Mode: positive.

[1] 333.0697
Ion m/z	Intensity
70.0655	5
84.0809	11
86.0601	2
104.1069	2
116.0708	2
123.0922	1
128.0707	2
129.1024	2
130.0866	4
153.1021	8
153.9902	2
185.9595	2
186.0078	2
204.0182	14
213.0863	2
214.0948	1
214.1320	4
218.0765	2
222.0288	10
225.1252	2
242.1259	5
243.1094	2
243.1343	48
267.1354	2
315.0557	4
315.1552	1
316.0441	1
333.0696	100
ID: Low-mass fragments fit 130.0866 C6H12NO2+, 84.0809 C5H10N+, 70.0655 C4H8N+. Often a marker: 84.0809 (lysine or pipecolate immonium); isomers are possible. Formula: undetermined. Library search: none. Eluted at 0.3 min.

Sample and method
Sample origin: Mus musculus
Instrument: Q Exactive
Method: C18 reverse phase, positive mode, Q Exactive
Time: day 62
Treatment: heat-killed Mycobacterium vaccae immunization (vs vehicle)
Strain: C57BL/6N
Setting: normal light:dark cycle
Social defeat: SD
Material: feces
Latitude and longitude as deposited: 40.10 N, 107.25 W
Dataset: ONR Primary - Stool
MassIVE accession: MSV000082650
